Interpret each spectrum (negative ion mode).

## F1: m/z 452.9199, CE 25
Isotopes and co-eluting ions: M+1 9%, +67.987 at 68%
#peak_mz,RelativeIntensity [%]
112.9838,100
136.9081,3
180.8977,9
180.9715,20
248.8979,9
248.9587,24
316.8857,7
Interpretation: Likely inorganic or metal-containing ion. Retention 11.5 min.

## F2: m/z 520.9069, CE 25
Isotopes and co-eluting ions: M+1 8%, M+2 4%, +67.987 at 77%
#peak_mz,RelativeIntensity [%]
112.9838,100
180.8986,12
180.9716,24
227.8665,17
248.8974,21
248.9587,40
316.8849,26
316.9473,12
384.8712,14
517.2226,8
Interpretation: Likely inorganic or metal-containing ion. Retention 11.5 min.

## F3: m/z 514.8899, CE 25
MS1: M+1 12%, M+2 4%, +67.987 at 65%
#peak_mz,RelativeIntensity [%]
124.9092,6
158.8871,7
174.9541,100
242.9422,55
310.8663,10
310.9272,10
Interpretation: Likely inorganic or metal-containing ion. Retention 11.5 min.

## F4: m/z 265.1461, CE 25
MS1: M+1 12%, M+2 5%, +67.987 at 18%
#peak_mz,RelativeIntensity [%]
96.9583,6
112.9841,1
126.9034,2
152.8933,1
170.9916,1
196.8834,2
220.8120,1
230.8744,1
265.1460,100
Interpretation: Likely inorganic or metal-containing ion. Retention 11.5 min.

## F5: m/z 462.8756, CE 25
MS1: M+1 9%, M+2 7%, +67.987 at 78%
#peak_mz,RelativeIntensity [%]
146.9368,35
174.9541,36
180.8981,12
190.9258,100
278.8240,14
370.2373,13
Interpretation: Likely inorganic or metal-containing ion. Retention 11.5 min.

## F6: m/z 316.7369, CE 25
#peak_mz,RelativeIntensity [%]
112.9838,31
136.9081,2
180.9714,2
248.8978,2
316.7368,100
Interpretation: Likely inorganic or metal-containing ion. The spectrum may be mixed. Retention 11.5 min.

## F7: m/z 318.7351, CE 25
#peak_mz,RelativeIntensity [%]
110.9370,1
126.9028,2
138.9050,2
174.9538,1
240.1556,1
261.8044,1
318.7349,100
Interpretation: Likely inorganic or metal-containing ion. Retention 11.6 min.

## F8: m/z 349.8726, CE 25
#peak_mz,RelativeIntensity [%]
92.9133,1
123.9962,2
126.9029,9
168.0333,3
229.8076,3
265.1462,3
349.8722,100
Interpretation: Likely inorganic or metal-containing ion. A better scan would help confirm this. Retention 11.6 min.

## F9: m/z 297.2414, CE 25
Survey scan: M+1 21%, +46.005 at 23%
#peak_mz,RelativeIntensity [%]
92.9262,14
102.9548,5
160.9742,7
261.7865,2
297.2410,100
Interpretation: Best ion formula, uncertain: C18H33O3-. Retention 11.6 min.

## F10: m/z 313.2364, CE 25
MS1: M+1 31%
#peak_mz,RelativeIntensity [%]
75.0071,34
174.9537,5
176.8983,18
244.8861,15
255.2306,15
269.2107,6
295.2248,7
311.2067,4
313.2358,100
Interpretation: Best ion formula, uncertain: C18H33O4-. Retention 11.6 min.

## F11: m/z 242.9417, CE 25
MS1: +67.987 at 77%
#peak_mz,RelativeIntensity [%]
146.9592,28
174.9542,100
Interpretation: Likely inorganic or metal-containing ion. A better scan would help confirm this. Retention 11.6 min.

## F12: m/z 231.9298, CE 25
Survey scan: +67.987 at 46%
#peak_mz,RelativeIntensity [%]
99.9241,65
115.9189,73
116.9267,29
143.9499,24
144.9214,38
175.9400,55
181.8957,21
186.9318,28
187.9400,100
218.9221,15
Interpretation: Likely inorganic or metal-containing ion. Retention 11.6 min.

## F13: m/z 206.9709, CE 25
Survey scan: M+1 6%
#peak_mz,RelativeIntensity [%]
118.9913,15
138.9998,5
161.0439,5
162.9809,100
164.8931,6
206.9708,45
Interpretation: Likely inorganic or metal-containing ion. A better scan would help confirm this. Retention 11.6 min.

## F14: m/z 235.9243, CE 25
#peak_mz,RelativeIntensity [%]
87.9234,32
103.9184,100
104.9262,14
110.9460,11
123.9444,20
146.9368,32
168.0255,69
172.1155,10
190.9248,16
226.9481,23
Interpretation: Likely inorganic or metal-containing ion. Retention 11.6 min.

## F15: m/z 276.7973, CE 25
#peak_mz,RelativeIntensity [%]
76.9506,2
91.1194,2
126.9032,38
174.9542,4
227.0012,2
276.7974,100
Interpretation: Likely inorganic or metal-containing ion. A better scan would help confirm this. Retention 11.6 min.

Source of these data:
Source: Mus musculus
Acquired on: Thermo Q Exactive Plus Orbitrap
Study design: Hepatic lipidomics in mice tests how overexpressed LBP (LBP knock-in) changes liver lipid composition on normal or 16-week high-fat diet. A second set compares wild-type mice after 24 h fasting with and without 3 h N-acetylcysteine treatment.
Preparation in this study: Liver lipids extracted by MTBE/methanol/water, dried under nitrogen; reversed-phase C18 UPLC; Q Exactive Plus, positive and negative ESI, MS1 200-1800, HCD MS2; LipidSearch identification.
Material: liver
Method: negative mode, reversed phase C18
Time: 16 weeks
Genotype: wild type
Treatment: normal diet
Title: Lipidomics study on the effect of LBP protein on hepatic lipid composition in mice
